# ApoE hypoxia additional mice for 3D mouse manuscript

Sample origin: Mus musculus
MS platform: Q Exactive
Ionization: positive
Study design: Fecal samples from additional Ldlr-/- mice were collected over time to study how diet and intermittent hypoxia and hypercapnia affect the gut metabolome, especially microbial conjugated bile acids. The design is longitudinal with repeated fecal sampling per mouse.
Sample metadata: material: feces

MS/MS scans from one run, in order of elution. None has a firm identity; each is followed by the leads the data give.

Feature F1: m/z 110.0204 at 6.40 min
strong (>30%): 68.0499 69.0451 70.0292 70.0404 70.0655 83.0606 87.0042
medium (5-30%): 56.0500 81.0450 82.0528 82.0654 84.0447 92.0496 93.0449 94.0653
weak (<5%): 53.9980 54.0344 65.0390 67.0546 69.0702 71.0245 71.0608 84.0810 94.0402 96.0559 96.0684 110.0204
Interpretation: Small ions: 70.0292 C3H4NO+.

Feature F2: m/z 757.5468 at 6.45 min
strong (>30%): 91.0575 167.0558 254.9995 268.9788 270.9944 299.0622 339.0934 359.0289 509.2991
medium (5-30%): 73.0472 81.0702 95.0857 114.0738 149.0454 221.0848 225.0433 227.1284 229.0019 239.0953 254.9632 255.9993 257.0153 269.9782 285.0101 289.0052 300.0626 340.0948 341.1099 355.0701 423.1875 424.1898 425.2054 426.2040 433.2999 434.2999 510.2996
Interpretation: Small ions: 95.0857 C7H11+, 81.0702 C6H9+.

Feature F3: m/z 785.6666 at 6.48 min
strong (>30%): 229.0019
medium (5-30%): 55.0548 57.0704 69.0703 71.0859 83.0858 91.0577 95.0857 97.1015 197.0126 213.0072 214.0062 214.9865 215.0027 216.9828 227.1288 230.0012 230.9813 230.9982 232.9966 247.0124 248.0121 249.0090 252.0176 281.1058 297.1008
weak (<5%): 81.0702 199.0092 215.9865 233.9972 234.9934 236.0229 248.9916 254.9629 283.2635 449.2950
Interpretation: Best ion formula, uncertain: C50H89O6+. Some main peaks are unassigned, so the spectrum may be mixed.

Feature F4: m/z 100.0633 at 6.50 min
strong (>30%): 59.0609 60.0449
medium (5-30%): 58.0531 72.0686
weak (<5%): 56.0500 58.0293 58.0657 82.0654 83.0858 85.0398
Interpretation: Mass differences fit CO to 72.0686, C2H2O to 58.0531. Small ions: 60.0449 C2H6NO+, 59.0609 C2H7N2+.

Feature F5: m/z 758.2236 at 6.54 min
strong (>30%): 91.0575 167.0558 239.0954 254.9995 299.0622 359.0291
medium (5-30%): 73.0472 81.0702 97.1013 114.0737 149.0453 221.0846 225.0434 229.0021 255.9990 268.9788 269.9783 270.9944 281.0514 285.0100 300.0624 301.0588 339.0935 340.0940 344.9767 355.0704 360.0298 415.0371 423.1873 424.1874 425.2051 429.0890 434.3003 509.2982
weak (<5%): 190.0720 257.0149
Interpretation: Reads as siloxane background ion. (p = 0.95)

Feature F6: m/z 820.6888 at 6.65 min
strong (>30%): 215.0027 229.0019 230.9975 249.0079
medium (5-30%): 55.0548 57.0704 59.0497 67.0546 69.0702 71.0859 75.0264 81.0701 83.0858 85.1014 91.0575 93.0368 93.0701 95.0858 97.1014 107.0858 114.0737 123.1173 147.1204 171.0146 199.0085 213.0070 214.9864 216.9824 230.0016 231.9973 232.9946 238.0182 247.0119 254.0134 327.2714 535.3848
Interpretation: Small ions: 123.1173 C9H15+, 107.0858 C8H11+, 97.1014 C7H13+, 95.0858 C7H11+, 93.0701 C7H9+, 85.1014 C6H13+, 83.0858 C6H11+, 81.0701 C6H9+, 71.0859 C5H11+, 69.0702 C5H9+, 67.0546 C5H7+, 59.0497 C3H7O+, 57.0704 C4H9+, 55.0548 C4H7+.

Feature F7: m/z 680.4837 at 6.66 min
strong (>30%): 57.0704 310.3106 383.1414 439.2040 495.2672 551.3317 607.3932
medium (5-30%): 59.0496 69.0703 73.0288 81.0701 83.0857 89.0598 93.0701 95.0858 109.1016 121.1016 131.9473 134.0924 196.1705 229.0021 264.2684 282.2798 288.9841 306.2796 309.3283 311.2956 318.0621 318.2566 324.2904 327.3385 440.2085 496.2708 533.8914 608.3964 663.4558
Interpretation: Small ions: 121.1016 C9H13+, 109.1016 C8H13+, 95.0858 C7H11+, 93.0701 C7H9+, 89.0598 C4H9O2+, 83.0857 C6H11+, 81.0701 C6H9+, 73.0288 C3H5O2+, 69.0703 C5H9+, 59.0496 C3H7O+, 57.0704 C4H9+.

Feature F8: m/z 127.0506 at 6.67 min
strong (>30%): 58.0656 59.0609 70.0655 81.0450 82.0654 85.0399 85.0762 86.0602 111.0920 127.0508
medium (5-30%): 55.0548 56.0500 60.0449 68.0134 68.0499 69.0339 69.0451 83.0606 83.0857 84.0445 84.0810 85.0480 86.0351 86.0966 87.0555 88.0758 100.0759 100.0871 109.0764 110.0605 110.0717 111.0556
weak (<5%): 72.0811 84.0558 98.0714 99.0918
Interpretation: Likely formula C5H6N2O2 ([M+H]+, ion C5H7N2O2+).

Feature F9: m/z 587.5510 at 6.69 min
strong (>30%): 304.2638 [C20H34NO+] 587.5492 [C36H72N2NaO2+ (precursor)]
medium (5-30%): 303.2794 [C20H35N2+] 305.2676 310.3102 321.2905 [C20H37N2O+] 322.2937
weak (<5%): 55.0546 57.0704 67.0546 69.0705 79.0752 81.0701 83.0856 87.0441 95.0858 [C7H11+] 109.1016 121.1015 [C9H13+] 123.1172 128.0714 194.8160 278.1035 306.2795 [C20H36NO+] 384.2684 436.8260
Interpretation: [M+Na]+ of C36H72N2O2; a weak lead is N-[2-(hexadecanoylamino)ethyl]octadecanamide, CCCCCCCCCCCCCCCCCC(=O)NCCNC(=O)CCCCCCCCCCCCCCC or something close to it. This ion alone may not settle the call. (p = 0.62)

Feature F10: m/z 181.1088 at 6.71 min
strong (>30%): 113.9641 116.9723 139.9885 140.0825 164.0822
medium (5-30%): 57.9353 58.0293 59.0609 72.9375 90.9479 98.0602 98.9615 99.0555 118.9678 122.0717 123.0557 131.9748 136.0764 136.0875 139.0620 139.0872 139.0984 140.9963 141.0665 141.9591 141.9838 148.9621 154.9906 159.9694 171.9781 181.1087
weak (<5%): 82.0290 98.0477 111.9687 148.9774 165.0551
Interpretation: Composition C8H13N4O+; not identified further. This ion alone may not settle the call. Some main peaks are unassigned, so the spectrum may be mixed.

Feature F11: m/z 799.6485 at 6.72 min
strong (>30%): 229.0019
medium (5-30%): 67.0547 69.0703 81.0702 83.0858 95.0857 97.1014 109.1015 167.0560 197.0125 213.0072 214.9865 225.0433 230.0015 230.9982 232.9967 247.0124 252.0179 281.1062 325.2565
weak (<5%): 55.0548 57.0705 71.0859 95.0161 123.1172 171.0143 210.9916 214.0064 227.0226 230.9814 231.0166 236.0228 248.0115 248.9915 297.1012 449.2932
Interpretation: Small ions: 109.1015 C8H13+, 97.1014 C7H13+, 95.0857 C7H11+, 83.0858 C6H11+, 81.0702 C6H9+, 69.0703 C5H9+, 67.0547 C5H7+.

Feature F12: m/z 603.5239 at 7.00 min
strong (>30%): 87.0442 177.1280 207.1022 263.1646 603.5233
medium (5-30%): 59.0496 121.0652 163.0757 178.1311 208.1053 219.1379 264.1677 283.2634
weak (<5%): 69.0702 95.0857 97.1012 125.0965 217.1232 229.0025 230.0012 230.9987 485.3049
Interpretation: Small ions: 121.0652 C8H9O+, 87.0442 C4H7O2+, 59.0496 C3H7O+.

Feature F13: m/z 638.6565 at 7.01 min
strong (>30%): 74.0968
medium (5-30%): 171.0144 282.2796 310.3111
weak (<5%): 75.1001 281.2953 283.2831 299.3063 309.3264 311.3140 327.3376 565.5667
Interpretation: Formula candidates: C40H84N3O2+ (score 0.52, explains 73%). If C40H84N3O2+: peaks explained: 310.3111 C20H40NO+, 282.2796 C18H36NO+, 281.2953 C18H37N2+, 74.0968 C4H12N+.

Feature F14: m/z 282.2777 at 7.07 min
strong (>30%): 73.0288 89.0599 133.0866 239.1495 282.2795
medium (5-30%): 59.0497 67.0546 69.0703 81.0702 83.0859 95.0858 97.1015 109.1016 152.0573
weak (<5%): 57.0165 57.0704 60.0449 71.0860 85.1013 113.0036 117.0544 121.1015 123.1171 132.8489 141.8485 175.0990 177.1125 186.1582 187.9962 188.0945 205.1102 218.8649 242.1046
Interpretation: Small ions: 109.1016 C8H13+, 97.1015 C7H13+, 95.0858 C7H11+, 85.1013 C6H13+, 83.0859 C6H11+, 81.0702 C6H9+, 73.0288 C3H5O2+, 71.0860 C5H11+, 69.0703 C5H9+, 67.0546 C5H7+, 59.0497 C3H7O+, 57.0704 C4H9+.

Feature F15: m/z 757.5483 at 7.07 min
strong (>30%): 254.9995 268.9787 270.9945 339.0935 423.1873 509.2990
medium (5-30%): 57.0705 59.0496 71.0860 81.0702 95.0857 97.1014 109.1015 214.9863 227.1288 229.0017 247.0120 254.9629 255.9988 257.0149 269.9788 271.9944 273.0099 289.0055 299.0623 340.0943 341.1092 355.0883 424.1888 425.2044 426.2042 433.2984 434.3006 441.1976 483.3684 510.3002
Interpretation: Small ions: 109.1015 C8H13+, 97.1014 C7H13+, 95.0857 C7H11+, 81.0702 C6H9+, 71.0860 C5H11+, 59.0496 C3H7O+, 57.0705 C4H9+.

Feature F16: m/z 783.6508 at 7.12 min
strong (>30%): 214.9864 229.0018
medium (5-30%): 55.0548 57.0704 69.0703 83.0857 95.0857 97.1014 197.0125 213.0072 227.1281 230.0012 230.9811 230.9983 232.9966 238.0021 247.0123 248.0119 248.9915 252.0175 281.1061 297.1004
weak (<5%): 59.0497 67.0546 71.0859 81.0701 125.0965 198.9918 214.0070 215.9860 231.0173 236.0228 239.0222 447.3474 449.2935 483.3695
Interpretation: Small ions: 97.1014 C7H13+, 95.0857 C7H11+, 83.0857 C6H11+, 69.0703 C5H9+, 57.0704 C4H9+, 55.0548 C4H7+.
